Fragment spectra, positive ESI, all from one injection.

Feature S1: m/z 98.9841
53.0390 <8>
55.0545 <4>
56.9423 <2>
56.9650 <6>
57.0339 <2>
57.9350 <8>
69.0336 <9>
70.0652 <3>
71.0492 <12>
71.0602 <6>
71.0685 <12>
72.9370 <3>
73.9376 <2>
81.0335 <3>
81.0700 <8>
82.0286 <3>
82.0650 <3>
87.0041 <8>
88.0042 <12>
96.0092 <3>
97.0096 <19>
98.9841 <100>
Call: Not annotated. Eluted at 7.2 min.

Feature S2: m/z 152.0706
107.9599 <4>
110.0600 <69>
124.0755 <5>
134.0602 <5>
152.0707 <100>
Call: [M+H]+ of C8H9NO2, probably Acetaminophen, CC(=O)Nc1ccc(O)cc1. (p = 0.72). Eluted at 7.2 min.
Peak formulas, by exact mass: m/z 110.0600 C6H8NO+ loss of C2H2O | m/z 124.0755 C7H10NO+ loss of CO | m/z 134.0602 C8H8NO+ loss of H2O | m/z 152.0707 C8H10NO2+ (precursor)
Ranked candidates for C8H9NO2 [M+H]+: Acetaminophen, CC(=O)Nc1ccc(O)cc1 0.72 | none of these 0.28

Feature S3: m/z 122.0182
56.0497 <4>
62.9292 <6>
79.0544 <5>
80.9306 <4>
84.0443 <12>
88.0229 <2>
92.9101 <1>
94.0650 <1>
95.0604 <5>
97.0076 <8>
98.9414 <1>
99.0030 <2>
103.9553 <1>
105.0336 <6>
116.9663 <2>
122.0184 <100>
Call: Not annotated. Eluted at 7.2 min.

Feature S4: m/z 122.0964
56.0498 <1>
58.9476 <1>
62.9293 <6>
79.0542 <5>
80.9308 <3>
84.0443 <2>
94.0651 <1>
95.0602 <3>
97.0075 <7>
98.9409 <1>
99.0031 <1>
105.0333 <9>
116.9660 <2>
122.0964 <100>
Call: Likely formula C8H11N ([M+H]+, ion C8H12N+). Eluted at 7.2 min.

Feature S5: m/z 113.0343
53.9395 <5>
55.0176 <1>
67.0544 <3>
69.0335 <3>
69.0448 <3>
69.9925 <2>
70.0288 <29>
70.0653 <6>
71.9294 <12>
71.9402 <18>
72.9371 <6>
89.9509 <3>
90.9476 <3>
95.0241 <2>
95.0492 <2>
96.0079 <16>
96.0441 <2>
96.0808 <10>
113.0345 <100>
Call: Tentatively Uracil, O=c1cc[nH]c(=O)[nH]1 (C4H4N2O2, [M+H]+). Eluted at 7.1 min.

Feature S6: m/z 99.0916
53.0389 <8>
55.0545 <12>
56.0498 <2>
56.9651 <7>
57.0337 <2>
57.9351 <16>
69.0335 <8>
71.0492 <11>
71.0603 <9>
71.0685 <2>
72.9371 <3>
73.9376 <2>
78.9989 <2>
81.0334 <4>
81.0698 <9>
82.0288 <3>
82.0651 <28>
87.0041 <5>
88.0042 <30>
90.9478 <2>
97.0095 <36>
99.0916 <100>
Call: Likely formula C5H10N2 ([M+H]+, ion C5H11N2+). Eluted at 7.3 min.

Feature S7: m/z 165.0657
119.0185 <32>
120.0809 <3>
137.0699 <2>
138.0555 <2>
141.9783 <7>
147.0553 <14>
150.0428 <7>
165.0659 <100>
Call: Composition C8H9N2O2+; not identified further. Eluted at 7.1 min.

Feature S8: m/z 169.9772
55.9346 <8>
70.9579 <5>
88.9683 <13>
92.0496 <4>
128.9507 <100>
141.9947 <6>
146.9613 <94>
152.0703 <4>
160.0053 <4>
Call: Reads as inorganic or metal-containing ion. (p = 0.80). Eluted at 7.1 min.

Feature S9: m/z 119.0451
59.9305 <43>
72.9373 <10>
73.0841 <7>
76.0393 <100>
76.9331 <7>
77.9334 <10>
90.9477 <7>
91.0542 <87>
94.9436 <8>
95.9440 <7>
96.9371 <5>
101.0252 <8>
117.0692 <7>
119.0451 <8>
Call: Best ion formula, uncertain: C3H7N2O3+. A better scan would help confirm this. Eluted at 7.2 min.

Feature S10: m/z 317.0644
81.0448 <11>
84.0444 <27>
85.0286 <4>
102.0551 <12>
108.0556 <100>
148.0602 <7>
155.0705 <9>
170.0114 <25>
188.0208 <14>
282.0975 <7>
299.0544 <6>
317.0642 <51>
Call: Low-mass fragments fit 155.0705 C8H11O3+, 148.0602 C5H10NO4+, 108.0556 C5H6N3+, 102.0551 C4H8NO2+, 84.0444 C4H6NO+, 81.0448 C4H5N2+. Formula candidates: C10H14N4O6P+ (score 0.45, explains 75%); C11H14ClN4O5+ (score 0.08, explains 75%). Eluted at 7.1 min.

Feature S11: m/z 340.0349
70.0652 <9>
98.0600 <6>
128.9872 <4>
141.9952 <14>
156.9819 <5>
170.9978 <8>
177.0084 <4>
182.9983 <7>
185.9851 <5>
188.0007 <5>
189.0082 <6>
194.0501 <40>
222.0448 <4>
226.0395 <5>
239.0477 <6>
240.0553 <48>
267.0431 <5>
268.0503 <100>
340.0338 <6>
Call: Probably not a sample metabolite as such: iron adduct ion, FeC12H16N2O6+. (p = 0.63). Eluted at 7.1 min.

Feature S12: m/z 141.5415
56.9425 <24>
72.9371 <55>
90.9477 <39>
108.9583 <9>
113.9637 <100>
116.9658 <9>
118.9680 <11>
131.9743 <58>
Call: Reads as inorganic or metal-containing ion. (p = 0.80). Eluted at 7.1 min.

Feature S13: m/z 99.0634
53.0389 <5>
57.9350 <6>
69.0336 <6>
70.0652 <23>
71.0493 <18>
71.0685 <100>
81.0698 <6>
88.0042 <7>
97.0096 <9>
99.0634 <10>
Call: Best ion formula, uncertain: C5H8NO+. The selected precursor is its M+1 isotope peak. Eluted at 7.1 min.

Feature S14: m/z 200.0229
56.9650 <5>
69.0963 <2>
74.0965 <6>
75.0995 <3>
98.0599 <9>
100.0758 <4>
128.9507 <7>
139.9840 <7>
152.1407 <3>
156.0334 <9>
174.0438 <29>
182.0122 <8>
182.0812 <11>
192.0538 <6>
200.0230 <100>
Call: Probably not a sample metabolite as such: calcium adduct ion, CaC6H10NO4+. (p = 0.54). Eluted at 7.1 min.

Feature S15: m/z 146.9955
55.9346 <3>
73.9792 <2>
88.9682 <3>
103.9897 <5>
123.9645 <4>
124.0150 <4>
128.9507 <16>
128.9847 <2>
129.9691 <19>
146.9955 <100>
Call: [M+H]+ of C4H3ClN2O2; probably 5-Chloro-uracil, O=c1[nH]cc(Cl)c(=O)[nH]1 or a near isomer. Eluted at 7.2 min.

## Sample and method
Species: Homo sapiens
Material: serum (reference material SRM 971)
Method: LC-MS/MS positive, data-dependent MS2 setting IE1
Title: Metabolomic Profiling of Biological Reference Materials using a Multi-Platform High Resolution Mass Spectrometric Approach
Keywords: Metabolomics, Biofluid
